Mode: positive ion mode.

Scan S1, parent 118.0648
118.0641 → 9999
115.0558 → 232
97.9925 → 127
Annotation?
Ion formula C8H8N+; adduct and structure open. This scan alone may not settle the call. tR 1.6 min.

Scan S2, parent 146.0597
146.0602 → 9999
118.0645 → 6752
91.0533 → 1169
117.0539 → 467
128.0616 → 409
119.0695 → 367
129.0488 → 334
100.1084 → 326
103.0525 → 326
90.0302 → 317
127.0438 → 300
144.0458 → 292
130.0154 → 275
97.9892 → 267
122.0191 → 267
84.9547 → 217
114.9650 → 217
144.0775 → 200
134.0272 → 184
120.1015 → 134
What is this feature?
Ion formula C9H8NO+; adduct and structure open. This scan alone may not settle the call. tR 1.5 min.
Peaks:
91.0533 C7H7+ loss of C2HNO
118.0645 C8H8N+ loss of CO
146.0602 precursor

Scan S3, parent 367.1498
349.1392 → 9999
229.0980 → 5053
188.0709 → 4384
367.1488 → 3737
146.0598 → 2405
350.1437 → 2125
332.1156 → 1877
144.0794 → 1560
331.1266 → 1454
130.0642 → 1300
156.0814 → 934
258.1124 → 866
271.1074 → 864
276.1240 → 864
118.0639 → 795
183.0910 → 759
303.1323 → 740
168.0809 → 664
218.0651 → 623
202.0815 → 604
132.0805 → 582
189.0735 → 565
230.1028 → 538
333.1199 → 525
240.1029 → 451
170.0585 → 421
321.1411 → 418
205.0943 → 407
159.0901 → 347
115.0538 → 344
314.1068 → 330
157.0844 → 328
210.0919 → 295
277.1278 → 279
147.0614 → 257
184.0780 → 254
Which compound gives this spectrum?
Likely 1-beta-D-Glucopyranosyl-L-tryptophan, NC(Cc1cn(C2OC(CO)C(O)C(O)C2O)c2ccccc12)C(=O)O or a close isomer (C17H22N2O7, [M+H]+). tR 1.6 min.
Candidates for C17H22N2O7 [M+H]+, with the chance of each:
Tryptophan 2-C-mannoside, NC(Cc1c(C2OC(CO)C(O)C(O)C2O)[nH]c2ccccc12)C(=O)O: 0.30
1-beta-D-Glucopyranosyl-L-tryptophan, NC(Cc1cn(C2OC(CO)C(O)C(O)C2O)c2ccccc12)C(=O)O: 0.22
O=C(O)C1Cc2c([nH]c3ccccc23)C(C(O)C(O)C(O)C(O)CO)N1: 0.03
something else: 0.45
Peaks:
118.0639 C8H8N+
130.0642 C9H8N+
132.0805 C9H10N+
144.0794 C10H10N+
146.0598 C9H8NO+
168.0809 C12H10N+
183.0910 C12H11N2+
188.0709 C11H10NO2+
218.0651 C8H12NO6+
258.1124 C15H16NO3+
271.1074 C15H15N2O3+ loss of C2H8O4
303.1323 C16H19N2O4+ loss of CH2O2 + H2O
331.1266 C17H19N2O5+ loss of 2 H2O
349.1392 C17H21N2O6+ loss of H2O
367.1488 precursor

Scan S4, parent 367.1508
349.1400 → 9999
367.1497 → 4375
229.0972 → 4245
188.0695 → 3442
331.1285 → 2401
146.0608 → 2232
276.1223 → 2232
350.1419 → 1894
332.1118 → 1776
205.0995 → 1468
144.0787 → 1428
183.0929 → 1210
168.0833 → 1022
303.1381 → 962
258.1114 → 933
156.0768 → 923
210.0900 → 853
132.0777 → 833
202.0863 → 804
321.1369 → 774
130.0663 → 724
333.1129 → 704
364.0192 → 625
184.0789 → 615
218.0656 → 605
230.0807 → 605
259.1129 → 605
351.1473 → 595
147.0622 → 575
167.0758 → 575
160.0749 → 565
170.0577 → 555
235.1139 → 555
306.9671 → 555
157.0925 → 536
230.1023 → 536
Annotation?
Likely 1-beta-D-Glucopyranosyl-L-tryptophan, NC(Cc1cn(C2OC(CO)C(O)C(O)C2O)c2ccccc12)C(=O)O or a close isomer (C17H22N2O7, [M+H]+). tR 1.5 min.
Candidates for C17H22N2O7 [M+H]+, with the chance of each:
1-beta-D-Glucopyranosyl-L-tryptophan, NC(Cc1cn(C2OC(CO)C(O)C(O)C2O)c2ccccc12)C(=O)O: 0.10
Tryptophan 2-C-mannoside, NC(Cc1c(C2OC(CO)C(O)C(O)C2O)[nH]c2ccccc12)C(=O)O: 0.10
something else: 0.80
Peaks:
160.0749 C10H10NO+
188.0695 C11H10NO2+
202.0863 C12H12NO2+
210.0900 C14H12NO+
218.0656 C8H12NO6+
229.0972 C13H13N2O2+
230.0807 C13H12NO3+
258.1114 C15H16NO3+
276.1223 C15H18NO4+ loss of C2H5NO3
331.1285 C17H19N2O5+ loss of 2 H2O
332.1118 C17H18NO6+ loss of H2O + NH3
349.1400 C17H21N2O6+ loss of H2O
367.1497 precursor

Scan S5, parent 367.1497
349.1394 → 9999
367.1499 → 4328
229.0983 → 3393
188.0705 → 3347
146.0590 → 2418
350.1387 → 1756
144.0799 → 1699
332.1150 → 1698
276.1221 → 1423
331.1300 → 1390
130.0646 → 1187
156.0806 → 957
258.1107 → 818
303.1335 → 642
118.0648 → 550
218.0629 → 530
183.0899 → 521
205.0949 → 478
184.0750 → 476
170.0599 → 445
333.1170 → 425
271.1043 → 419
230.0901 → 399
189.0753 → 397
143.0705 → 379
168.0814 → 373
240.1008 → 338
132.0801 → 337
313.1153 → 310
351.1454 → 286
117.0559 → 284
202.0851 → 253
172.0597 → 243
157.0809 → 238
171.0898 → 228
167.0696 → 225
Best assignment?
Likely 1-beta-D-Glucopyranosyl-L-tryptophan, NC(Cc1cn(C2OC(CO)C(O)C(O)C2O)c2ccccc12)C(=O)O or a close isomer (C17H22N2O7, [M+H]+). tR 1.6 min.
Candidates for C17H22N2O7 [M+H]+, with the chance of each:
Tryptophan 2-C-mannoside, NC(Cc1c(C2OC(CO)C(O)C(O)C2O)[nH]c2ccccc12)C(=O)O: 0.30
1-beta-D-Glucopyranosyl-L-tryptophan, NC(Cc1cn(C2OC(CO)C(O)C(O)C2O)c2ccccc12)C(=O)O: 0.22
O=C(O)C1Cc2c([nH]c3ccccc23)C(C(O)C(O)C(O)C(O)CO)N1: 0.03
something else: 0.45
Peaks:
118.0648 C8H8N+
130.0646 C9H8N+
144.0799 C10H10N+
146.0590 C9H8NO+
156.0806 C11H10N+
170.0599 C11H8NO+
184.0750 C12H10NO+
188.0705 C11H10NO2+
258.1107 C15H16NO3+
276.1221 C15H18NO4+ loss of C2H5NO3
303.1335 C16H19N2O4+ loss of CH2O2 + H2O
349.1394 C17H21N2O6+ loss of H2O
367.1499 precursor

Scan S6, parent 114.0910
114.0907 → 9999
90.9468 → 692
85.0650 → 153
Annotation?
Ion formula C6H12NO+; adduct and structure open. This scan alone may not settle the call. tR 1.7 min.

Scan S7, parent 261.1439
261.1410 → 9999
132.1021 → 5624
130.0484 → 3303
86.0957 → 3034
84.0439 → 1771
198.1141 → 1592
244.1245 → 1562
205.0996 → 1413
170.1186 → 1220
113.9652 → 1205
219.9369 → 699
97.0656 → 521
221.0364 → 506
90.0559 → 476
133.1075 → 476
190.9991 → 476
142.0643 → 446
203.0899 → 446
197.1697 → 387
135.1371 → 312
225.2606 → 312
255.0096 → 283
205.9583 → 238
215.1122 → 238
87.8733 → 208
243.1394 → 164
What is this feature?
Mass differences fit C5H7NO3 to 132.1021. Small ions: 132.1021 C6H14NO2+, 86.0957 C5H12N+, 84.0439 C4H6NO+. Possible markers: 86.0957 (leucine or isoleucine immonium), 84.0439 (glutamate or glutamine fragment). Formula: undetermined. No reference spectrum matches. tR 1.6 min.

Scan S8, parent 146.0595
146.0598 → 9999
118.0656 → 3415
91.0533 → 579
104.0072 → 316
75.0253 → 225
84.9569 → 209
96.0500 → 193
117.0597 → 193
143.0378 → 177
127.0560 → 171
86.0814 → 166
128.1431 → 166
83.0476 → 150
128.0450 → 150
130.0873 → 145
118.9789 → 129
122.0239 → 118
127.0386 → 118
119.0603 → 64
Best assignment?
Ion formula probably C9H8NO+. tR 1.6 min.
Peaks:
91.0533 C7H7+ loss of C2HNO
118.0656 C8H8N+ loss of CO
146.0598 precursor

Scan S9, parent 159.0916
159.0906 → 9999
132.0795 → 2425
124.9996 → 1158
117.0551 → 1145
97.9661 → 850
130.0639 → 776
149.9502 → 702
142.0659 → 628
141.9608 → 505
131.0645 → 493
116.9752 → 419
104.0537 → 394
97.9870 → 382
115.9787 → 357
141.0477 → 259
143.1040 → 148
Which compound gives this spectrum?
Likely formula C10H10N2 ([M+H]+, ion C10H11N2+). tR 1.5 min.

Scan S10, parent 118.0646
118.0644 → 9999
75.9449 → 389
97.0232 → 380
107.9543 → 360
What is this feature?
Ion formula C8H8N+; adduct and structure open. This scan alone may not settle the call. tR 1.6 min.

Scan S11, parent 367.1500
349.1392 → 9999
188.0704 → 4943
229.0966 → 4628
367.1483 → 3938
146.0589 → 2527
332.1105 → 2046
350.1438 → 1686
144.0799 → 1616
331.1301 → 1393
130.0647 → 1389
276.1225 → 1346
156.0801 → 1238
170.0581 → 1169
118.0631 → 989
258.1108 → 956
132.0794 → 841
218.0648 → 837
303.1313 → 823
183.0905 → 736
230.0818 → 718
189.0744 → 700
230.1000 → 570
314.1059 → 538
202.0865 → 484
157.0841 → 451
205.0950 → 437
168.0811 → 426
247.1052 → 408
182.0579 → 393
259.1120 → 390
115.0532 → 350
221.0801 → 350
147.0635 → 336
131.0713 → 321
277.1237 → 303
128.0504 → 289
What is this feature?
Likely 1-beta-D-Glucopyranosyl-L-tryptophan, NC(Cc1cn(C2OC(CO)C(O)C(O)C2O)c2ccccc12)C(=O)O or a close isomer (C17H22N2O7, [M+H]+). tR 1.6 min.
Candidates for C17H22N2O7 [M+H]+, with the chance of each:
Tryptophan 2-C-mannoside, NC(Cc1c(C2OC(CO)C(O)C(O)C2O)[nH]c2ccccc12)C(=O)O: 0.30
1-beta-D-Glucopyranosyl-L-tryptophan, NC(Cc1cn(C2OC(CO)C(O)C(O)C2O)c2ccccc12)C(=O)O: 0.22
O=C(O)C1Cc2c([nH]c3ccccc23)C(C(O)C(O)C(O)C(O)CO)N1: 0.03
something else: 0.45
Peaks:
130.0647 C9H8N+
144.0799 C10H10N+
146.0589 C9H8NO+
156.0801 C11H10N+
168.0811 C12H10N+
183.0905 C12H11N2+
188.0704 C11H10NO2+
202.0865 C12H12NO2+
218.0648 C8H12NO6+
229.0966 C13H13N2O2+
258.1108 C15H16NO3+
276.1225 C15H18NO4+ loss of C2H5NO3
332.1105 C17H18NO6+ loss of H2O + NH3
349.1392 C17H21N2O6+ loss of H2O
367.1483 precursor

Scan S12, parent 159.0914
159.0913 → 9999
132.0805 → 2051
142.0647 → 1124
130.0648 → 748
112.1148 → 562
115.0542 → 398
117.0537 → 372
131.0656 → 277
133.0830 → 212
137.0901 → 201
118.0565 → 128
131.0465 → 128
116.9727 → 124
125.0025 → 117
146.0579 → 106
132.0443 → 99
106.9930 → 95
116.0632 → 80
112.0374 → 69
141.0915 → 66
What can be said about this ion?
Likely formula C10H10N2 ([M+H]+, ion C10H11N2+). tR 1.6 min.
Candidates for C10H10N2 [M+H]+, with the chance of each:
1,2,3,4-tetrahydropyrrolo[2,3-b]indole, c1ccc2c3c([nH]c2c1)NCC3: 0.38
3-(aziridin-2-yl)-1H-indole, c1ccc2c(C3CN3)c[nH]c2c1: 0.05
2-(1H-indol-3-yl)ethanimine, N=CCc1c[nH]c2ccccc12: 0.03
something else: 0.54
Peaks:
115.0542 C9H7+ loss of CH4N2
130.0648 C9H8N+ loss of CH3N
132.0805 C9H10N+ loss of HCN
142.0647 C10H8N+ loss of NH3
159.0913 precursor

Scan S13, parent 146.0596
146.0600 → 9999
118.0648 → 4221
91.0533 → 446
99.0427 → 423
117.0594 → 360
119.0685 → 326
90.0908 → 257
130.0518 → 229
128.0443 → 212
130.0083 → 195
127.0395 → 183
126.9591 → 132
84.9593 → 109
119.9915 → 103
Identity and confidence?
Ion formula C9H8NO+; adduct and structure open. This scan alone may not settle the call. tR 1.6 min.
Peaks:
91.0533 C7H7+ loss of C2HNO
118.0648 C8H8N+ loss of CO
146.0600 precursor

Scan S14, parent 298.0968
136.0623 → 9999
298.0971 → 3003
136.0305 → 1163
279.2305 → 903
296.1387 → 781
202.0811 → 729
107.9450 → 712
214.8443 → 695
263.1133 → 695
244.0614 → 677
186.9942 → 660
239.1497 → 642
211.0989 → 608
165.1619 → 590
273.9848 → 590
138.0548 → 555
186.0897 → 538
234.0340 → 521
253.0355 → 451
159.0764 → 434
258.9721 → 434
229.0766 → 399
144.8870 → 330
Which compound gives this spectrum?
Likely 5'-methylthioadenosine, CSCC1OC(n2cnc3c(N)ncnc32)C(O)C1O or a close isomer (C11H15N5O3S, [M+H]+). This scan alone may not settle the call. tR 1.7 min.
Candidates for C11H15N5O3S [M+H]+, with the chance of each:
5'-methylthioadenosine, CSCC1OC(n2cnc3c(N)ncnc32)C(O)C1O: 0.43
CSC1C(O)C(CO)OC1n1cnc2c(N)ncnc21: 0.05
something else: 0.52
Peaks:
136.0623 C5H6N5+
138.0548 C7H8NO2+
159.0764 C6H11N2O3+
298.0971 precursor

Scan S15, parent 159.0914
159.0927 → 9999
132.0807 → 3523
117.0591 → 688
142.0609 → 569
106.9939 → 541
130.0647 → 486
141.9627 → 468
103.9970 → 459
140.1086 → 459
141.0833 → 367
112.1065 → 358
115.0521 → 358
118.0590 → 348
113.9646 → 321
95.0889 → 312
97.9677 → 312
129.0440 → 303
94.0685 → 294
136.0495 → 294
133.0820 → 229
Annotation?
Likely formula C10H10N2 ([M+H]+, ion C10H11N2+). tR 1.6 min.

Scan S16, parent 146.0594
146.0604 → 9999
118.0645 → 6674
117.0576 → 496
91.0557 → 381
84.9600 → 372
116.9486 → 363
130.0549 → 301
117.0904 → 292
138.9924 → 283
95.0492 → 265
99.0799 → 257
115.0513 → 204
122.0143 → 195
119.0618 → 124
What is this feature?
Ion formula C9H8NO+; adduct and structure open. This scan alone may not settle the call. tR 1.5 min.
Peaks:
118.0645 C8H8N+ loss of CO
146.0604 precursor

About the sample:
Source: Homo sapiens
MS platform: maXis 4G
Preparation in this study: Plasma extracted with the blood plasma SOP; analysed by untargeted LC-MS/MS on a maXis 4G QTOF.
Sample metadata: clinical group: liver cirrhosis; material: blood plasma
Study: Nobel twin study blood plasma
Accession: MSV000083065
